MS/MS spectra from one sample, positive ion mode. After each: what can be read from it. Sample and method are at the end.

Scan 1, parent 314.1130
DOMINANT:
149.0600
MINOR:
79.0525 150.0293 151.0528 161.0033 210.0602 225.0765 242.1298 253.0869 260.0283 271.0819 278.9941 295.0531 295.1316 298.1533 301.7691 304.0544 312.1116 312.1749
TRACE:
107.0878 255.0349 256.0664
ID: Peaks explained: 151.0528 C12H7+, 150.0293 C6H4N3O2+, 149.0600 C9H9O2+. Tentative composition C16H16N3O4+. tR 2.6 min.

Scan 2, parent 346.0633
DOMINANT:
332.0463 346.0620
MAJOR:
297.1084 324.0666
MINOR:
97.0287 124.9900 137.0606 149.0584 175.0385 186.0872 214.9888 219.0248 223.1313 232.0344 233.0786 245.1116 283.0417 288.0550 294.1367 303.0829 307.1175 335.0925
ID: Small ions: 97.0287 C5H5O2+. No formula scored well. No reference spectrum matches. tR 2.9 min.

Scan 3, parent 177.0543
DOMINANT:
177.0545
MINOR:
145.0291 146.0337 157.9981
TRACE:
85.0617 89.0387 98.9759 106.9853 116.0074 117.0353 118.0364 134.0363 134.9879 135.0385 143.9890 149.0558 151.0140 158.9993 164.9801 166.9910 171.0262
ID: Mass differences fit CH4O to 145.0291. Likely formula C10H8O3 ([M+H]+, ion C10H9O3+). tR 1.3 min.

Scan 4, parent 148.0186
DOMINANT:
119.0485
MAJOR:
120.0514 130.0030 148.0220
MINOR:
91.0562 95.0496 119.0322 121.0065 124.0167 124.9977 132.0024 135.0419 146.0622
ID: Mass differences fit HCN to 121.0065. No formula scored well. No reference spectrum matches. tR 1.5 min.

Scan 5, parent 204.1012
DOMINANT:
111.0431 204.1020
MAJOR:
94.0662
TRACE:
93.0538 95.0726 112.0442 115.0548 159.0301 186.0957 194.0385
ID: Composition C12H14NO2+; not identified further. A better scan would help confirm this. Estimated probability 0.98. tR 2.6 min.

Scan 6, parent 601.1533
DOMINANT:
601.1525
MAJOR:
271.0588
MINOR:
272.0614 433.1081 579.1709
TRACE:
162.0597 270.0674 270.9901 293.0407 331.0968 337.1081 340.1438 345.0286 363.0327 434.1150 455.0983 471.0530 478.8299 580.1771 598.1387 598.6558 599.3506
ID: Assigned ions: 471.0530 C20H16NaO12+, 455.0983 C23H19O10+, 433.1081 C19H22NaO10+, 293.0407 C15H10NaO5+, 271.0588 C15H11O5+, 270.9901 C4H8NaO12+. Likely formula C27H30O14 ([M+Na]+, ion C27H30NaO14+). Estimated probability 0.92. tR 2.7 min.
Chance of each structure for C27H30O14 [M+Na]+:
6% CC1OC(OCC2OC(Oc3ccc(-c4coc5cc(O)cc(O)c5c4=O)cc3)C(O)C(O)C2O)C(O)C(O)C1O
5% CC1OC(OC2C(Oc3ccc(-c4coc5cc(O)cc(O)c5c4=O)cc3)OC(CO)C(O)C2O)C(O)C(O)C1O
89% something else

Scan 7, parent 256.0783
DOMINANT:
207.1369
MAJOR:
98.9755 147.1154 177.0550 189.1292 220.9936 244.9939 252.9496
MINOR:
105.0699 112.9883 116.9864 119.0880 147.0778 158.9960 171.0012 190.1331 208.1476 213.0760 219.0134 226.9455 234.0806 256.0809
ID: Small ions: 105.0699 C8H9+. No formula scored well. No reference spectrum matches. tR 2.2 min.

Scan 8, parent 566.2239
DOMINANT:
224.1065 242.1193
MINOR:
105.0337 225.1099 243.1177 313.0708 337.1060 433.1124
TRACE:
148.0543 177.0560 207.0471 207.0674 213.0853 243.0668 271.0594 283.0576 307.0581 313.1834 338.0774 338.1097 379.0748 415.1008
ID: Mass differences fit C12H20O10 to 242.1193. Likely formula C27H35NO12 ([M+H]+, ion C27H36NO12+). A better scan would help confirm this. Estimated probability 0.83. tR 2.4 min.

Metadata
Species: Citrus sinensis
Instrument: maXis 4G
Preparation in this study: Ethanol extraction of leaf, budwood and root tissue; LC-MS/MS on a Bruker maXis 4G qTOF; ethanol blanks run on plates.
Extract: ethanol
Dataset: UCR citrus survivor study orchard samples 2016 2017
